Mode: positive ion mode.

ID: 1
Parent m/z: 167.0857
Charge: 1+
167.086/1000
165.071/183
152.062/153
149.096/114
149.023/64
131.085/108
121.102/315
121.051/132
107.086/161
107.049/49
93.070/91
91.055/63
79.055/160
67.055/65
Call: Composition C13H11+; not identified further. A better scan would help confirm this. Retention time: 16.3 min.

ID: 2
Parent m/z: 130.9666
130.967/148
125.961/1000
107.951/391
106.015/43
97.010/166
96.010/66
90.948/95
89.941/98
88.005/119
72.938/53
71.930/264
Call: Reads as inorganic or metal-containing ion. Confidence 0.80. Retention time: 16.3 min.

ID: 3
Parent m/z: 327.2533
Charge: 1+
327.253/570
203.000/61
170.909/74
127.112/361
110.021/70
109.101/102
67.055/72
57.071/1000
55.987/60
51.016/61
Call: Ion formula probably C19H35O4+. Retention time: 16.3 min.
Annotated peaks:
- 327.253: C19H35O4+ precursor
- 127.112: C8H15O+
- 109.101: C8H13+
- 67.055: C5H7+
- 57.071: C4H9+

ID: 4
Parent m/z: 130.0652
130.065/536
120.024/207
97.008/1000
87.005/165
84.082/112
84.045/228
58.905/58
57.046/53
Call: Ion formula probably C9H8N+. Possibly formed in the source. Much of the strong signal is not assigned to this ion. Retention time: 16.3 min.

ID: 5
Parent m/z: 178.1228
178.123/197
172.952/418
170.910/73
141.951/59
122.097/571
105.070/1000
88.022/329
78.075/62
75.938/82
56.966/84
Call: By mass alone: 122.097 C8H12N+, 105.070 C8H9+. Retention time: 16.4 min.

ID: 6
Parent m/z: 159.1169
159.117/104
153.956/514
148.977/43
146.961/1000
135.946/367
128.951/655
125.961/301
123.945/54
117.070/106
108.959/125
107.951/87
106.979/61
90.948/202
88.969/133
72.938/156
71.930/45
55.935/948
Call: Reads as inorganic or metal-containing ion. Confidence 0.80. Retention time: 16.4 min.

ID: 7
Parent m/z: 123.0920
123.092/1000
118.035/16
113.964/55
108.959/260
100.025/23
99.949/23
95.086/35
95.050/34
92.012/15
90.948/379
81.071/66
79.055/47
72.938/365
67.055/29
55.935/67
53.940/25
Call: Ion formula probably C7H11N2+. This spectrum alone may not be enough to confirm it. Much of the strong signal is not assigned to this ion. Retention time: 16.4 min.

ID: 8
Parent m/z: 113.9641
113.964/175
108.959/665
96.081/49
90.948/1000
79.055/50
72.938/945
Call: Probably not a sample metabolite as such: iron adduct ion, FeC2H4NO+. Confidence 0.97. Retention time: 16.5 min.

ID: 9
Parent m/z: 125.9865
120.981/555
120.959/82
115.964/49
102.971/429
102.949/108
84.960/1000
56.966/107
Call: Reads as inorganic or metal-containing ion. Confidence 0.80. Retention time: 16.5 min.

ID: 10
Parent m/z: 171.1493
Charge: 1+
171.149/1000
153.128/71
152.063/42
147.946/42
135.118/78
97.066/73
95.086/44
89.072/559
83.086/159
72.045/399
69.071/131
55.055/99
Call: [M+H]+ of C9H18N2O; best candidate, uncertain: 3-Cyclohexyl-1,1-dimethylurea, CN(C)C(=O)NC1CCCCC1. Confidence 0.60. Retention time: 16.5 min.
Annotated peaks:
- 171.149: C9H19N2O+ precursor
- 97.066: C6H9O+ (loss of C3H10N2)
- 95.086: C7H11+ (loss of C2H8N2O)
- 89.072: C3H9N2O+ (loss of C6H10)
- 83.086: C6H11+ (loss of C3H8N2O)
- 72.045: C3H6NO+ (loss of C6H13N)
- 69.071: C5H9+
- 55.055: C4H7+
Chance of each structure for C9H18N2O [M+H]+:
- 3-Cyclohexyl-1,1-dimethylurea, CN(C)C(=O)NC1CCCCC1, p=0.60
- other, p=0.40

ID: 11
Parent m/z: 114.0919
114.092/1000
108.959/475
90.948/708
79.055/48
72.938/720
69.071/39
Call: Ion formula probably C6H12NO+. Much of the strong signal is not assigned to this ion. Retention time: 16.6 min.

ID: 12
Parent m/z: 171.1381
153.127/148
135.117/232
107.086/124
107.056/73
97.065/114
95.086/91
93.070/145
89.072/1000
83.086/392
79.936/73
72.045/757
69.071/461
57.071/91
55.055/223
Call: C10H19O2+; most likely C10H18O2 as [M+H]+. No structure assigned. Confidence 0.99. Retention time: 16.6 min.
Annotated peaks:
- 153.127: C10H17O+ (loss of H2O)
- 135.117: C10H15+ (loss of 2 H2O)
- 107.086: C8H11+ (loss of C2H8O2)
- 97.065: C6H9O+ (loss of C4H10O)
- 95.086: C7H11+ (loss of C3H8O2)
- 93.070: C7H9+ (loss of C3H10O2)
- 83.086: C6H11+ (loss of C4H8O2)
- 69.071: C5H9+
- 57.071: C4H9+
- 55.055: C4H7+
Chance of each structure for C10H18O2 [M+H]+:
- 3-hexenyl butyrate, CCC=CCCOC(=O)CCC, p=0.24
- delta-Decalactone, CCCCCC1CCCC(=O)O1, p=0.10
- Citronellic acid, CC(C)=CCCC(C)CC(=O)O, p=0.06
- 3Z-Hexenyl isobutyrate, CCC=CCCOC(=O)C(C)C, p=0.04
- other, p=0.56

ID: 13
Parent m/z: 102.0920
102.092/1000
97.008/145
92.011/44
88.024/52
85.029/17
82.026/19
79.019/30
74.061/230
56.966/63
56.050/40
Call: Composition C5H12NO+; not identified further. Retention time: 16.7 min.

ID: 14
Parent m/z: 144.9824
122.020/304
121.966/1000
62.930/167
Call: Reads as inorganic or metal-containing ion. Confidence 0.80. Retention time: 16.7 min.

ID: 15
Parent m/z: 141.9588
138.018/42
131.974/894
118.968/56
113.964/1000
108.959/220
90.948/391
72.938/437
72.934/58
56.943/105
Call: Reads as inorganic or metal-containing ion. Confidence 0.80. Retention time: 16.8 min.

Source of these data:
Acquired on: Q Exactive
Method: iterative inclusion list acquisition
Material: sewage sludge
Dataset: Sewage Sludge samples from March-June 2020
